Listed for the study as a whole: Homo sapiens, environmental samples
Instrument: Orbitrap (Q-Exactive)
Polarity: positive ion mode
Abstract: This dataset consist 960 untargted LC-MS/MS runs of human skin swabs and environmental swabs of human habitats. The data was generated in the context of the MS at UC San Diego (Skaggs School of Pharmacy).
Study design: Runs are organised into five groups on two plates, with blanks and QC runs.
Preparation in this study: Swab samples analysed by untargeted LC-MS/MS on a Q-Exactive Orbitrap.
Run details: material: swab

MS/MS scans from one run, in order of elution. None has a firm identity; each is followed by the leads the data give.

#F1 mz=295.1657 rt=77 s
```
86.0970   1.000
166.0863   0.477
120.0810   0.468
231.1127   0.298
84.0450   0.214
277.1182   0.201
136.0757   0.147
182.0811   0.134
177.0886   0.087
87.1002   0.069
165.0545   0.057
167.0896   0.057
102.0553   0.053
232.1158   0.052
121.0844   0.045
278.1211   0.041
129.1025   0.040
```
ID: Tentatively H-Leu-Tyr-OH, CC(C)CC(N)C(=O)NC(Cc1ccc(O)cc1)C(=O)O or a related isomer (C15H22N2O4, [M+H]+). Class: Carboxylic acids and derivatives. (p = 0.54).
Assigned peaks: 84.0450 C4H6NO+ | 86.0970 C5H12N+ | 102.0553 C4H8NO2+ | 120.0810 C8H10N+ | 129.1025 C6H13N2O+ | 136.0757 C8H10NO+ | 165.0545 C9H9O3+ | 166.0863 C9H12NO2+ | 182.0811 C9H12NO3+ | 231.1127 C13H15N2O2+
Chance of each structure for C15H22N2O4 [M+H]+: H-Leu-Tyr-OH, CC(C)CC(N)C(=O)NC(Cc1ccc(O)cc1)C(=O)O (0.54) | Ile-Tyr, CCC(C)C(N)C(=O)NC(Cc1ccc(O)cc1)C(=O)O (0.11) | none of these (0.35)

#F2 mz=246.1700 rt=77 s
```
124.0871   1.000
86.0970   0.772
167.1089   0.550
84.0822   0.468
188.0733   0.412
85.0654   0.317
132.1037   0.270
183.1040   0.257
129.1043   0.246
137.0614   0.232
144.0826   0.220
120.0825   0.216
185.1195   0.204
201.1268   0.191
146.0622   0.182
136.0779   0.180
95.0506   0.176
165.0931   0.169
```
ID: Tentative composition C12H24NO4+. Some main peaks are unassigned, so the spectrum may be mixed.

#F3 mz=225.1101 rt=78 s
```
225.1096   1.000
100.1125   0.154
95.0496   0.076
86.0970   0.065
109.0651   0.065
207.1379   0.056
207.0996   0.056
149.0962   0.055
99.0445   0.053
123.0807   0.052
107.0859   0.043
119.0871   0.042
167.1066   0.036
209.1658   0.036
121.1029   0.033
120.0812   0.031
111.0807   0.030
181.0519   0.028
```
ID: Neutral losses: H2O to 207.0996. Fragments with one fitting formula: 120.0812 C8H10N+, 111.0807 C7H11O+, 99.0445 C5H7O2+, 86.0970 C5H12N+.

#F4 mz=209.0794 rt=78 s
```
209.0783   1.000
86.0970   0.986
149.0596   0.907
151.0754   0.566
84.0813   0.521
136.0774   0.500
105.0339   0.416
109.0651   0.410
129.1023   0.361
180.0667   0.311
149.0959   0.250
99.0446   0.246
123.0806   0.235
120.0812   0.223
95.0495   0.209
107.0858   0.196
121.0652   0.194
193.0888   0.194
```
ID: Fragments with one fitting formula: 129.1023 C6H13N2O+, 123.0806 C8H11O+, 121.0652 C8H9O+, 109.0651 C7H9O+, 107.0858 C8H11+, 99.0446 C5H7O2+, 95.0495 C6H7O+.

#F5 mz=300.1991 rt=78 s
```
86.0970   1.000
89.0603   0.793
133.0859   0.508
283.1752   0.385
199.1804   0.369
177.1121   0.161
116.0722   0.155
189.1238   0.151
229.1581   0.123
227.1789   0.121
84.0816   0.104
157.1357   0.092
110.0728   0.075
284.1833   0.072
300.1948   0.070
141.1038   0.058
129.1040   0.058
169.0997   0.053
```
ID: Fragments with one fitting formula: 89.0603 C4H9O2+, 86.0970 C5H12N+, 84.0816 C5H10N+.

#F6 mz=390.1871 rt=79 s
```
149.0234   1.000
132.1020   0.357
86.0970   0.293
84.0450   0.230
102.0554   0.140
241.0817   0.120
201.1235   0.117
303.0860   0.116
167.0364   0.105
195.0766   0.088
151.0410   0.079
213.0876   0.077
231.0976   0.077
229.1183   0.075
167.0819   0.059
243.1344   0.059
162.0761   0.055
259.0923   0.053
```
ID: Tentatively Glu-Glu-Ile, CCC(C)C(NC(=O)C(CCC(=O)O)NC(=O)C(N)CCC(=O)O)C(=O)O or a related isomer (C16H27N3O8, [M+H]+). (p = 0.51).
Assigned peaks: 84.0450 C4H6NO+ | 86.0970 C5H12N+ | 102.0554 C4H8NO2+ | 132.1020 C6H14NO2+ | 149.0234 C8H5O3+ | 162.0761 C6H12NO4+ | 167.0819 C8H11N2O2+ | 195.0766 C9H11N2O3+ | 201.1235 C9H17N2O3+ | 213.0876 C9H13N2O4+ | 229.1183 C10H17N2O4+ | 231.0976 C9H15N2O5+ | 241.0817 C10H13N2O5+ | 243.1344 C11H19N2O4+ | 259.0923 C10H15N2O6+
Chance of each structure for C16H27N3O8 [M+H]+: Glu-Glu-Leu, CC(C)CC(NC(=O)C(CCC(=O)O)NC(=O)C(N)CCC(=O)O)C(=O)O (0.30) | Glu-Glu-Ile, CCC(C)C(NC(=O)C(CCC(=O)O)NC(=O)C(N)CCC(=O)O)C(=O)O (0.13) | none of these (0.57)

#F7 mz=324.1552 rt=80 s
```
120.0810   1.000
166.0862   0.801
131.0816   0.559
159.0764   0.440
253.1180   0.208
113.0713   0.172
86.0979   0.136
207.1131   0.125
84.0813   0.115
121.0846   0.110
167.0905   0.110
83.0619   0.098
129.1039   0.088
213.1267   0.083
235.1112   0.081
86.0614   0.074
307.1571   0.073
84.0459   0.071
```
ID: [M+H]+ of C15H21N3O5; probably Ala-Ser-Phe, CC(N)C(=O)NC(CO)C(=O)NC(Cc1ccccc1)C(=O)O or a near isomer. (p = 0.75).
Assigned peaks: 84.0813 C5H10N+ | 113.0713 C5H9N2O+ | 120.0810 C8H10N+ | 131.0816 C5H11N2O2+ | 159.0764 C6H11N2O3+ | 166.0862 C9H12NO2+ | 207.1131 C11H15N2O2+ | 253.1180 C12H17N2O4+
Chance of each structure for C15H21N3O5 [M+H]+: Ala-Ser-Phe, CC(N)C(=O)NC(CO)C(=O)NC(Cc1ccccc1)C(=O)O (0.75) | none of these (0.25)

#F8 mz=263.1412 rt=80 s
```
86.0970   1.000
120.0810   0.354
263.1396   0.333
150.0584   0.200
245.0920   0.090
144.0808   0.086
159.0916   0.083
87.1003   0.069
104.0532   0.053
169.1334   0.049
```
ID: [M+H]+ of C11H22N2O3S; probably Leu-met, CSCCC(NC(=O)C(N)CC(C)C)C(=O)O or a near isomer. (p = 0.72).
Assigned peaks: 86.0970 C5H12N+ | 104.0532 C4H10NS+ | 120.0810 C8H10N+ | 144.0808 C10H10N+ | 150.0584 C5H12NO2S+ | 159.0916 C10H11N2+ | 169.1334 C9H17N2O+ | 263.1396 precursor
Chance of each structure for C11H22N2O3S [M+H]+: Leu-met, CSCCC(NC(=O)C(N)CC(C)C)C(=O)O (0.38) | H-Ile-Met-OH, CCC(C)C(N)C(=O)NC(CCSC)C(=O)O (0.06) | none of these (0.56)

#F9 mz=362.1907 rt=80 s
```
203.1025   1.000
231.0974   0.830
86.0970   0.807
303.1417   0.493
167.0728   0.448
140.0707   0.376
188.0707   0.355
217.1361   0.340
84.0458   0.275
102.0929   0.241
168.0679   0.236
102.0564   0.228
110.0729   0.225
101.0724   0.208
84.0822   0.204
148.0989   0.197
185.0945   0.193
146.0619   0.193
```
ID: Tentative composition C15H28N3O7+. This scan alone may not settle the call. (p = 0.67).
Assigned peaks: 86.0970 C5H12N+ | 140.0707 C7H10NO2+ | 148.0989 C9H12N2+• | 167.0728 C12H9N+• | 168.0679 C11H8N2+• | 185.0945 C11H11N3+• | 188.0707 C11H10NO2+ | 203.1025 C8H15N2O4+ | 231.0974 C9H15N2O5+ | 303.1417 C12H21N3O6+•

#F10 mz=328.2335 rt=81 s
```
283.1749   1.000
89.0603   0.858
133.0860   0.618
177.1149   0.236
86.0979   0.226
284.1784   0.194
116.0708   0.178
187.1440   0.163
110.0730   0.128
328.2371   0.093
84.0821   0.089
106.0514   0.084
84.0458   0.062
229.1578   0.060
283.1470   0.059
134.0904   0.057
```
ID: Tentative composition C14H34NO7+. Class: Organooxygen compounds. (p = 0.90).
Assigned peaks: 89.0603 C4H9O2+ | 133.0860 C6H13O3+ | 177.1149 C11H15NO+• | 283.1749 C12H27O7+ | 328.2371 precursor

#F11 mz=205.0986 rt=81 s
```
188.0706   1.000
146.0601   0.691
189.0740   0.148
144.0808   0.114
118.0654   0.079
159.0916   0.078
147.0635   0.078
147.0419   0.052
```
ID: [M+H]+ of C11H12N2O2, probably Tryptophan, NC(Cc1c[nH]c2ccccc12)C(=O)O. Class: Indoles and derivatives. (p = 0.84).
Assigned peaks: 118.0654 C8H8N+ | 144.0808 C10H10N+ | 146.0601 C9H8NO+ | 159.0916 C10H11N2+ tryptophan immonium | 188.0706 C11H10NO2+
Chance of each structure for C11H12N2O2 [M+H]+: Tryptophan, NC(Cc1c[nH]c2ccccc12)C(=O)O (0.84) | none of these (0.16)

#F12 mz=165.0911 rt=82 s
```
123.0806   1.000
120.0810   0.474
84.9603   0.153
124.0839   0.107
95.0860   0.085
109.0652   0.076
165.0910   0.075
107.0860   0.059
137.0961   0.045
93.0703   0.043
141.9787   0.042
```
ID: Neutral losses: C2H2O to 123.0806. Fragments with one fitting formula: 123.0806 C8H11O+, 120.0810 C8H10N+, 109.0652 C7H9O+, 107.0860 C8H11+, 95.0860 C7H11+.

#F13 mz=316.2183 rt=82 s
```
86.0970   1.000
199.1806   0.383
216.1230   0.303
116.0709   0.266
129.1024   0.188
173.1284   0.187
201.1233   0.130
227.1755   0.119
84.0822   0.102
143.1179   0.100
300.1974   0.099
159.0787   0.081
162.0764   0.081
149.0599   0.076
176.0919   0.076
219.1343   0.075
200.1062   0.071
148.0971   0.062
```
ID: Fragments with one fitting formula: 129.1024 C6H13N2O+, 116.0709 C5H10NO2+, 86.0970 C5H12N+.

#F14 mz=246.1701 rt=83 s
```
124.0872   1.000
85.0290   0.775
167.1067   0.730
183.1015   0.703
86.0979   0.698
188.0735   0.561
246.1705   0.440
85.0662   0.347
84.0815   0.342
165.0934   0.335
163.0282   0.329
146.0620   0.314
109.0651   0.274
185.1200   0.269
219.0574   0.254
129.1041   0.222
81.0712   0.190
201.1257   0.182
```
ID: Tentative composition C12H24NO4+.

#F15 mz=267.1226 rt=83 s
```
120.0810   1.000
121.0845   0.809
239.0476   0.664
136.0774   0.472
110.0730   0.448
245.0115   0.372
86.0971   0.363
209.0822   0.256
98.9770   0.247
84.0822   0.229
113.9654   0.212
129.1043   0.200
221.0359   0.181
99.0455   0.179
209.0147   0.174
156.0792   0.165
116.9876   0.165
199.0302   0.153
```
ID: Fragments with one fitting formula: 120.0810 C8H10N+, 86.0971 C5H12N+.
